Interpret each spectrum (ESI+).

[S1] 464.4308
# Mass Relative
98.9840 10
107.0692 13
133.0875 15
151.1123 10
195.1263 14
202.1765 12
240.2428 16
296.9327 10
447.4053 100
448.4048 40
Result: Ion C26H58NO5+, likely [M+NH4]+ of C26H54O5; structure open. This scan alone may not settle the call. Retention time: 8.9 min.
Assigned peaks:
  107.0692 C4H11O3+
  151.1123 C10H15O+
  447.4053 C26H55O5+ loss of NH3
Structure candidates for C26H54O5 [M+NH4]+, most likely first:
  CCCCCCCCCCCCCCOCC(C)OCC(C)OCC(C)OCC(C)O (in silico) 0.15
  not listed 0.85

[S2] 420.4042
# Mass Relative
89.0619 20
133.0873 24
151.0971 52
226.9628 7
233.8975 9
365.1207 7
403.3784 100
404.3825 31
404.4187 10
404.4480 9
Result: Ion formula probably C24H54NO4+. This scan alone may not settle the call. Retention time: 8.9 min.
Assigned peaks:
  151.0971 C6H15O4+
  403.3784 C24H51O4+ loss of NH3
Structure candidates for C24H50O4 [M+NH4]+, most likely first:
  2-[2-(2-octadecoxyethoxy)ethoxy]ethanol, CCCCCCCCCCCCCCCCCCOCCOCCOCCO 0.32
  not listed 0.68

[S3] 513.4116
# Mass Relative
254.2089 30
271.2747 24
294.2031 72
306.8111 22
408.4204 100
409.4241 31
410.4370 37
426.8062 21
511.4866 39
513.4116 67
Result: Composition C28H58NaO6+; not identified further. This ion alone may not settle the call. Much of the strong signal is not assigned to this ion. Retention time: 9.0 min.

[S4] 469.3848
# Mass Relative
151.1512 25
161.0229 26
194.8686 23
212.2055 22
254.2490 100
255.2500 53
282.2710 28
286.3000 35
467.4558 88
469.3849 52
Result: Ion formula probably C26H54NaO5+. This ion alone may not settle the call. Much of the strong signal is not assigned to this ion. Retention time: 9.0 min.

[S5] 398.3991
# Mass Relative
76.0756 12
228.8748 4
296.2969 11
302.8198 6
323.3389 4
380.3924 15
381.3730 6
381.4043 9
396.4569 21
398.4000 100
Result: Ion formula probably C25H52NO2+. Retention time: 9.1 min.

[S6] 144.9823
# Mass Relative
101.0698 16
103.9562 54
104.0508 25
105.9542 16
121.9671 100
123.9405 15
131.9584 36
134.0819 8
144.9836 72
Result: Reads as iron adduct ion (FeC3H7NO2+). Retention time: 9.1 min.

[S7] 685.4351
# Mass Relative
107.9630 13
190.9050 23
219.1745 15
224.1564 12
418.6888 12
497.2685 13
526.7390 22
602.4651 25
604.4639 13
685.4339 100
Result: Ion formula probably C42H63NaO4P+. This ion alone may not settle the call. Retention time: 9.1 min.

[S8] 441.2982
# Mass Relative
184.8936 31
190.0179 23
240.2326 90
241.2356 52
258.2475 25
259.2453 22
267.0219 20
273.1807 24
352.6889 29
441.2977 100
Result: Composition C26H42NaO4+; not identified further. This ion alone may not settle the call. Much of the strong signal is not assigned to this ion. Retention time: 9.2 min.

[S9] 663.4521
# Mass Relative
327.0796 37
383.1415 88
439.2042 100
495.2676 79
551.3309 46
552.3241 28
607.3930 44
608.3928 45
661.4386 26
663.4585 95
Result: Likely Tris(2,4-di-tert-butylphenyl)phosphate, CC(C)(C)c1ccc(OP(=O)(Oc2ccc(C(C)(C)C)cc2C(C)(C)C)Oc2ccc(C(C)(C)C)cc2C(C)(C)C)c(C(C)(C)C)c1 or a close isomer (C42H63O4P, [M+H]+). Retention time: 9.2 min.

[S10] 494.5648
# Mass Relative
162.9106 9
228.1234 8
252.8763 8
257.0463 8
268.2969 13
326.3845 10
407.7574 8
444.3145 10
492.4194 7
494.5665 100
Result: Ion formula probably C34H72N+. This scan alone may not settle the call. Retention time: 9.2 min.

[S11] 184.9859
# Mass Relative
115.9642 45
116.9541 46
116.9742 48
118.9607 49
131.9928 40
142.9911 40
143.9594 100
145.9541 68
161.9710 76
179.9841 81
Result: Reads as inorganic or metal-containing ion. This scan alone may not settle the call. Retention time: 9.2 min.

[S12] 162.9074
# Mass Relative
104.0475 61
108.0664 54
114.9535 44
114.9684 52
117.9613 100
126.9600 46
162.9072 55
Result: Reads as inorganic or metal-containing ion. This scan alone may not settle the call. Retention time: 9.3 min.

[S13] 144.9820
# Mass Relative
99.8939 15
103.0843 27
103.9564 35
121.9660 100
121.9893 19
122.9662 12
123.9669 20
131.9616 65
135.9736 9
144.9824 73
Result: Reads as inorganic or metal-containing ion. Retention time: 9.5 min.

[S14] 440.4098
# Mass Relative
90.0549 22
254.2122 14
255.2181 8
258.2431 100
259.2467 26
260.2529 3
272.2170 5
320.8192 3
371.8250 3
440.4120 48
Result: Ion formula probably C27H54NO3+. This scan alone may not settle the call. Retention time: 9.7 min.
Assigned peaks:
  90.0549 C3H8NO2+
  254.2122 C15H28NO2+ loss of C12H26O
  258.2431 C15H32NO2+ loss of C12H22O
  440.4120 precursor

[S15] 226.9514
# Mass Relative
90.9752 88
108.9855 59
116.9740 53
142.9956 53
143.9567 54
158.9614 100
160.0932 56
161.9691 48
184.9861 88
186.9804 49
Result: Reads as inorganic or metal-containing ion. This scan alone may not settle the call. Retention time: 9.7 min.

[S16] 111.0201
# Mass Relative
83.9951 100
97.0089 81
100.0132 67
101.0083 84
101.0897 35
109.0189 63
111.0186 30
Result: Ion formula probably C2H8O3P+. This scan alone may not settle the call. Much of the strong signal is not assigned to this ion. Retention time: 9.9 min.

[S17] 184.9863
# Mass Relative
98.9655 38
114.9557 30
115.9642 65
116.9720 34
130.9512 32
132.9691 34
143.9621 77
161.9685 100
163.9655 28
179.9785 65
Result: Reads as inorganic or metal-containing ion. This scan alone may not settle the call. Retention time: 9.9 min.

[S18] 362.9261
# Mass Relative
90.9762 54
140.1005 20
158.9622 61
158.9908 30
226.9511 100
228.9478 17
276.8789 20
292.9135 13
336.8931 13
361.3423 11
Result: Reads as inorganic or metal-containing ion. Retention time: 9.9 min.

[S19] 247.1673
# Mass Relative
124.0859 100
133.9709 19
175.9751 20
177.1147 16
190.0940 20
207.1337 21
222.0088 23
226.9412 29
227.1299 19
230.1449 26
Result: Ion formula probably C12H19N6+. This scan alone may not settle the call. Retention time: 10.0 min.

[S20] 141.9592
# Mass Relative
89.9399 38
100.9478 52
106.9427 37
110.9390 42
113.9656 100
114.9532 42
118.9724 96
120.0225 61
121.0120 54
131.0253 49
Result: Reads as inorganic or metal-containing ion. This scan alone may not settle the call. Retention time: 10.0 min.

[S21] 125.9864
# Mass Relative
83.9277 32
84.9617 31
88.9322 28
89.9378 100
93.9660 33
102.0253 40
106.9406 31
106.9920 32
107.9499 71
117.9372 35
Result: Reads as calcium adduct ion (CaC3H4NO2+). This scan alone may not settle the call. Retention time: 10.0 min.

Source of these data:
Organism listed for the study: Homo sapiens
Instrument: maXis
Sample: material: personal beauty product; method: UPLC-Q-TOF maXis positive mode
Title: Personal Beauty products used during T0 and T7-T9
